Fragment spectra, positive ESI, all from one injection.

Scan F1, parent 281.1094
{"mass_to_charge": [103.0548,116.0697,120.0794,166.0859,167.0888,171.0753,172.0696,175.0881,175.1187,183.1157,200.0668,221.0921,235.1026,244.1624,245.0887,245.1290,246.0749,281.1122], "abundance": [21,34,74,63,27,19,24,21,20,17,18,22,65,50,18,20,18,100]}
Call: The ion is C13H17N2O5+. A better scan would help confirm this. RT = 1.3 min

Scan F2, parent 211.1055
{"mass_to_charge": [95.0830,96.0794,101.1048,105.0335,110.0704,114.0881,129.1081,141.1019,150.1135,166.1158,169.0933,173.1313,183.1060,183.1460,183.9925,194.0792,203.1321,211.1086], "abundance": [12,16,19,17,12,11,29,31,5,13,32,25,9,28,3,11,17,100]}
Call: Ion formula probably C10H15N2O3+. A better scan would help confirm this. RT = 1.3 min

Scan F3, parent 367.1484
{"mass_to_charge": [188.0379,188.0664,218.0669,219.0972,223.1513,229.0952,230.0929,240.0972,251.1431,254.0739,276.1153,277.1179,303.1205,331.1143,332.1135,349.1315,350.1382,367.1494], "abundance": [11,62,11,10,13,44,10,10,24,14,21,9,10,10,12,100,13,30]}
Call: The ion is C17H23N2O7+. A better scan would help confirm this. RT = 1.2 min

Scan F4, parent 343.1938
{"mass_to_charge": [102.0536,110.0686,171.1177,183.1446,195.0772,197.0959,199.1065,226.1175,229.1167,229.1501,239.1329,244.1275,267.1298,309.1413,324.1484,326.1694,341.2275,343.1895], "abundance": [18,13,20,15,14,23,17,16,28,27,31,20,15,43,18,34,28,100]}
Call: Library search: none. Tentative formulas, best first: C13H28N4NaO5+ (77% of fragment height). Neutral losses: NH3 to 326.1694. Low-mass fragments fit 102.0536 C4H8NO2+. RT = 1.3 min

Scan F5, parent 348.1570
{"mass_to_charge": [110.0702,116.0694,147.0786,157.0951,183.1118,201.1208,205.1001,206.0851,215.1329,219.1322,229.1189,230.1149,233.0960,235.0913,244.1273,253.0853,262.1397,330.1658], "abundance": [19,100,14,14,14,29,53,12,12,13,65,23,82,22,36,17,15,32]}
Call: Likely formula C14H25N3O5S ([M+H]+, ion C14H26N3O5S+). A better scan would help confirm this. Estimated probability 0.91. RT = 1.3 min.
Assigned peaks: 253.0853 = C8H17N2O5S+ | 244.1273 = C10H18N3O4+ | 235.0913 = C12H15N2OS+ | 233.0960 = C9H17N2O3S+ | 230.1149 = C9H16N3O4+ | 229.1189 = C10H17N2O4+ | 219.1322 = C9H19N2O4+ | 206.0851 = C8H16NO3S+ | 205.1001 = C8H17N2O2S+ | 201.1208 = C9H17N2O3+ | 183.1118 = C9H15N2O2+ | 157.0951 = C7H13N2O2+ | 116.0694 = C5H10NO2+ | 110.0702 = C5H8N3+
Possible structures for C14H25N3O5S [M+H]+ (probability): Thr-Met-Pro, CSCCC(NC(=O)C(N)C(C)O)C(=O)N1CCCC1C(=O)O (39%) | none of these (61%)

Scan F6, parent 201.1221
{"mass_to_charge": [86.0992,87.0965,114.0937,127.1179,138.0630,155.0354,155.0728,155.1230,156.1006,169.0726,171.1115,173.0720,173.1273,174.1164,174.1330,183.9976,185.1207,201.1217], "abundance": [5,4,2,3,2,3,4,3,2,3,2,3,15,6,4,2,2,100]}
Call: The ion is C9H17N2O3+. A better scan would help confirm this. RT = 1.3 min

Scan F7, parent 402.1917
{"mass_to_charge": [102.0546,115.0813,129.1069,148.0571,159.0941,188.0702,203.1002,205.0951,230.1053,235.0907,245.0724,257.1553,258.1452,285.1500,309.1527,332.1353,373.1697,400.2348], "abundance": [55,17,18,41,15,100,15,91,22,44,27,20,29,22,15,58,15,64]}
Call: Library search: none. No confident formula. Low-mass fragments fit 102.0546 C4H8NO2+. RT = 1.2 min

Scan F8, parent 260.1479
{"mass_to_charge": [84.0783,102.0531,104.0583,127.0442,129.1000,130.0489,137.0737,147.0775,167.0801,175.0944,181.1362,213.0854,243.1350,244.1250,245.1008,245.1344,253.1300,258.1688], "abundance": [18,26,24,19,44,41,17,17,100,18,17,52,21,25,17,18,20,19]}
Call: Ion formula probably C12H22NO5+. A better scan would help confirm this. Much of the strong signal is not assigned to this ion. RT = 1.3 min

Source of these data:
Organism or sample type: Staphylococcus capitis
Mass spectrometer: maXis
Medium: Tryptic Soy Broth
Material: bacterial culture supernatant extract
Extract: methanol
Setting: healthy human skin isolate
Dataset: Staphylococcus healthy skin isolates
MassIVE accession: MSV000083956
